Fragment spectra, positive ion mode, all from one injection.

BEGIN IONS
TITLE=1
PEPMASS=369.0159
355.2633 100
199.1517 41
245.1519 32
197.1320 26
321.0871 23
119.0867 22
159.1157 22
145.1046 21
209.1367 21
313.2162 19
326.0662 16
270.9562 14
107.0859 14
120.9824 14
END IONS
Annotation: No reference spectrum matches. No confident formula. Low-mass fragments fit 159.1157 C12H15+, 107.0859 C8H11+. RT = 302 s

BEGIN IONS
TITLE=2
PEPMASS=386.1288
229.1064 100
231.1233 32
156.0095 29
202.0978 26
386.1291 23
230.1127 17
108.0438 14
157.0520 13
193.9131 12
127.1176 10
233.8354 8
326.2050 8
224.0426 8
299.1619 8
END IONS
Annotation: Tentative composition C18H20N5O3S+. RT = 303 s

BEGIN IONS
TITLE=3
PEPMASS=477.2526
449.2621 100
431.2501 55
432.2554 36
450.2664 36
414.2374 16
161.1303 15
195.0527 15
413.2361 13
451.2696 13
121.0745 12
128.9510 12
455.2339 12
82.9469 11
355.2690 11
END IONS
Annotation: Tentative composition C27H33N4O4+. This scan alone may not settle the call. RT = 305 s

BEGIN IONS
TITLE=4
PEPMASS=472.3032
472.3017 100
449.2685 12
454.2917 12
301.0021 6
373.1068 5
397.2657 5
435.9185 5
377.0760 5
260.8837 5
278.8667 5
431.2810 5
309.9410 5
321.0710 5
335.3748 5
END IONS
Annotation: Composition C26H43NNaO5+; not identified further. This scan alone may not settle the call. RT = 306 s

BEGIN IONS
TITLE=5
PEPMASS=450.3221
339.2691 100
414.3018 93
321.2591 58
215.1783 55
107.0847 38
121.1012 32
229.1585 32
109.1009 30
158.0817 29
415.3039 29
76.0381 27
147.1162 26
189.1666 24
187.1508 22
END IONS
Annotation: Composition C26H44NO5+; not identified further. This scan alone may not settle the call. RT = 308 s

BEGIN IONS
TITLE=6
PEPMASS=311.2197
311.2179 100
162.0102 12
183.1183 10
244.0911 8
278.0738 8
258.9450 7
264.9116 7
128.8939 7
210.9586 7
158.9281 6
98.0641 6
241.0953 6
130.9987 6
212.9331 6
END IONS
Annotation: Tentative composition C16H32NaO4+. Another ion of the same compound would help confirm this. RT = 315 s

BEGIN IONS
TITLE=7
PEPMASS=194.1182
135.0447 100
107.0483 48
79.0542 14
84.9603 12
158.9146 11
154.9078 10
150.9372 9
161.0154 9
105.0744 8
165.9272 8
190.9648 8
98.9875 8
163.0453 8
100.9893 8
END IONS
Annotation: Tentative composition C11H16NO2+. RT = 321 s

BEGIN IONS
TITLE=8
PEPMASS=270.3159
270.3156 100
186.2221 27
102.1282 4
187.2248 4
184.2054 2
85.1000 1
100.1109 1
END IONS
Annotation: Composition C18H40N+; not identified further. This scan alone may not settle the call. (p = 0.98). RT = 326 s

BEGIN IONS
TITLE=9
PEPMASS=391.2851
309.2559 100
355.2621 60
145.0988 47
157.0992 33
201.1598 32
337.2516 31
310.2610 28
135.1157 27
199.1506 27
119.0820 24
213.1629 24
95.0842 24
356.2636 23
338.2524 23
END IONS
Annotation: Likely formula C24H38O4 ([M+H]+, ion C24H39O4+). Some main peaks are unassigned, so the spectrum may be mixed. RT = 329 s

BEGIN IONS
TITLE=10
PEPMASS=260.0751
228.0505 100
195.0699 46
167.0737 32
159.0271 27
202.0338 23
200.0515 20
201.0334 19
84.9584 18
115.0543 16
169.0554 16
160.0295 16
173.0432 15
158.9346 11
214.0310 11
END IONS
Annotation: Tentative composition C14H14NO2S+. This scan alone may not settle the call. RT = 336 s

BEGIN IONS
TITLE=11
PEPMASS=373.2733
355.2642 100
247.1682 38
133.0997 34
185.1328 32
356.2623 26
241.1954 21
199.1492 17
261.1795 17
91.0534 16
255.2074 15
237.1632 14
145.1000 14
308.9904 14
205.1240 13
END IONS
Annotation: Composition C24H37O3+; not identified further. RT = 339 s

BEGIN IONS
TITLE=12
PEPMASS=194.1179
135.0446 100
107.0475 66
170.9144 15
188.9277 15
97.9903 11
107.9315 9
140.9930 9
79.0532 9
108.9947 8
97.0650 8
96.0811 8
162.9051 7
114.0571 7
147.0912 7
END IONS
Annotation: Composition C11H16NO2+; not identified further. This scan alone may not settle the call. Some main peaks are unassigned, so the spectrum may be mixed. RT = 343 s

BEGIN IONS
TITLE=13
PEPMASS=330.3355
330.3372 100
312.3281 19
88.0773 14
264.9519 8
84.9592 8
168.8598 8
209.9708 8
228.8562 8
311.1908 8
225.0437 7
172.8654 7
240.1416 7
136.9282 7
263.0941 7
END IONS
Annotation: Composition C20H44NO2+; not identified further. This scan alone may not settle the call. RT = 347 s

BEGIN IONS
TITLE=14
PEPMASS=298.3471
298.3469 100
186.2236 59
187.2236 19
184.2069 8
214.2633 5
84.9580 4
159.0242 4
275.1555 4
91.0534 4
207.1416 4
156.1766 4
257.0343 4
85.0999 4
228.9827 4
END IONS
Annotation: Tentative composition C20H44N+. RT = 350 s

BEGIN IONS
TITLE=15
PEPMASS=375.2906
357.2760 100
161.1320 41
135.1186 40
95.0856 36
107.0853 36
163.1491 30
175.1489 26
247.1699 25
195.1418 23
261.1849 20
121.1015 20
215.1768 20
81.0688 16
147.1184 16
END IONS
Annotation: Composition C24H39O3+; not identified further. RT = 350 s

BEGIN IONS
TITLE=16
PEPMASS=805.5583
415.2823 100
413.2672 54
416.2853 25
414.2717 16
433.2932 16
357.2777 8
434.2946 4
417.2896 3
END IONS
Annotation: Tentative composition C48H78NaO8+. Likely class: Steroids and steroid derivatives. (p = 0.64). RT = 360 s.
Chance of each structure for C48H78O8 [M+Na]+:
  CC(CCC(=O)OC1CCC2(C)C(C1)CC(O)C1C2CC(O)C2(C)C(C(C)CCC(=O)O)CCC12)C1CCC2C3CCC4CC(O)CCC4(C)C3CC(O)C12C 0.13
  CC(CCC(=O)OC1CCC2(C)C(C1)CC(O)C1C2CC(O)C2(C)C(C(C)CCC(=O)O)CCC12)C1CCC2C3C(O)CC4CC(O)CCC4(C)C3CCC12C 0.11
  none of these 0.76

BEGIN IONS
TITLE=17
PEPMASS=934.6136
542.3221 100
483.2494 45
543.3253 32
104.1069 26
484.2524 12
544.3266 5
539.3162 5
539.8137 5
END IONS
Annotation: Tentative composition C50H90NNaO11P+. Another ion of the same compound would help confirm this. (p = 0.71). RT = 362 s

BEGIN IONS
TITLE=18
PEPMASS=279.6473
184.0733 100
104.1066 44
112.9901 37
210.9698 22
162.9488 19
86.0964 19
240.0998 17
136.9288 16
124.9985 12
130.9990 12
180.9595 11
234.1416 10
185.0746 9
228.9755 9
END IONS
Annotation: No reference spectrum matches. No confident formula. RT = 362 s

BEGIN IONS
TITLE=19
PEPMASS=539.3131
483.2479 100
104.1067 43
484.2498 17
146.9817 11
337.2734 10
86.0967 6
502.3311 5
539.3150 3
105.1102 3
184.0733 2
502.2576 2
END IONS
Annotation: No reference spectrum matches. Tentative formulas, best first: C31H43N2O6+ (53% of fragment height). Losses from the precursor: C4H8 to 483.2479. Low-mass fragments fit 104.1067 C5H14NO+, 86.0967 C5H12N+. Often a marker: 104.1067 (choline); isomers are possible. RT = 364 s

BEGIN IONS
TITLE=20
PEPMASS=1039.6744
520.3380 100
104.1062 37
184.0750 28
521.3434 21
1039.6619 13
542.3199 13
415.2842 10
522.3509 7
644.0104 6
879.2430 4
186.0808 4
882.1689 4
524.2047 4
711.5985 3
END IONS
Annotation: Tentative composition C52H101N2O14P2+. Some main peaks are unassigned, so the spectrum may be mixed. RT = 364 s

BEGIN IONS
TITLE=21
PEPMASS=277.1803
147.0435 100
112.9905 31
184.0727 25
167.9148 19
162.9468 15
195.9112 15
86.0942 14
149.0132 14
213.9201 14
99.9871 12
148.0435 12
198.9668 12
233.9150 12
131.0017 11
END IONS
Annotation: Tentative composition C17H25O3+. Some main peaks are unassigned, so the spectrum may be mixed. RT = 365 s

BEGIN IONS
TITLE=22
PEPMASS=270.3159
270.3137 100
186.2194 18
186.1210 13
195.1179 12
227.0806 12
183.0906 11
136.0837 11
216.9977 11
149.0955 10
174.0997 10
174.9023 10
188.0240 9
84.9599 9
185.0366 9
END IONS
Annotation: Tentative composition C18H40N+. RT = 370 s

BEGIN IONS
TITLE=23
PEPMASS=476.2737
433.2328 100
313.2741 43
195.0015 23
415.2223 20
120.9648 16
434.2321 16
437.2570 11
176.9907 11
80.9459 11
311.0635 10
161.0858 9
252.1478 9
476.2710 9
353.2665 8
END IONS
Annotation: Tentatively the lipid LPE 16:0 (C21H44NO7P, [M+Na]+). (p = 0.62). RT = 371 s

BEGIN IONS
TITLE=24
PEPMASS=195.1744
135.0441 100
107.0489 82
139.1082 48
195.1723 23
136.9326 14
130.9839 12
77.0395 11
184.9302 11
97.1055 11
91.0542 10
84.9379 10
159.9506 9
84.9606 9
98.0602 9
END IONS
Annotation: Composition C13H23O+; not identified further. This scan alone may not settle the call. Some main peaks are unassigned, so the spectrum may be mixed. RT = 372 s

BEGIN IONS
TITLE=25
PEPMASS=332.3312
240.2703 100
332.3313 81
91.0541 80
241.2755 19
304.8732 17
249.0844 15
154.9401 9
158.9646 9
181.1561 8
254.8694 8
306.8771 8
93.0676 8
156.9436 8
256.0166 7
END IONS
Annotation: Composition C23H42N+; not identified further. This scan alone may not settle the call. RT = 372 s

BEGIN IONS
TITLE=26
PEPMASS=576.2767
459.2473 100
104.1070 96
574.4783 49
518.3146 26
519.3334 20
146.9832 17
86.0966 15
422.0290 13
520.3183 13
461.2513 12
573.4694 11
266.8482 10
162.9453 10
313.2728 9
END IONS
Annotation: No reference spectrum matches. No confident formula. Low-mass fragments fit 104.1070 C5H14NO+, 86.0966 C5H12N+. Often a marker: 104.1070 (choline); isomers are possible. RT = 375 s

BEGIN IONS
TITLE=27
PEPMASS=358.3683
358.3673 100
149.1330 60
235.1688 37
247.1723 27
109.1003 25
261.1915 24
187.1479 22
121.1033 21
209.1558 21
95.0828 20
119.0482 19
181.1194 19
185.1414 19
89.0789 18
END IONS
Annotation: Tentative composition C22H48NO2+. Some main peaks are unassigned, so the spectrum may be mixed. RT = 376 s

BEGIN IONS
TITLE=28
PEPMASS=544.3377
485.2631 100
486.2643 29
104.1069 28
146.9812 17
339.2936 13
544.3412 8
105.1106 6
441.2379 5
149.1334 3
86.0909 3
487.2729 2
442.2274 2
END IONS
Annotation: Likely formula C26H52NO7P ([M+Na]+, ion C26H52NNaO7P+). (p = 0.95). RT = 381 s

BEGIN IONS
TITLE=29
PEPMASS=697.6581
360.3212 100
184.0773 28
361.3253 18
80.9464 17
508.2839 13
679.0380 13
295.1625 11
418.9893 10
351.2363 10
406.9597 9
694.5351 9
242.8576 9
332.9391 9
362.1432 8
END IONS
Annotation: Composition C44H86N2NaO2+; not identified further. This scan alone may not settle the call. RT = 385 s

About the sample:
Organism: Clostridiales bacterium oral taxon 876
Mass spectrometer: maXis
Study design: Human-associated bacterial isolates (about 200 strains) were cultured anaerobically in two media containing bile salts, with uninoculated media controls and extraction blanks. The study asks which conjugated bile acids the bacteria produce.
Material: bacterial culture
Time: 72 h anaerobic incubation
Medium: fecal culture medium with bile salts
Strain: Clostridiales sp. F0540
Extract: methanol
Method: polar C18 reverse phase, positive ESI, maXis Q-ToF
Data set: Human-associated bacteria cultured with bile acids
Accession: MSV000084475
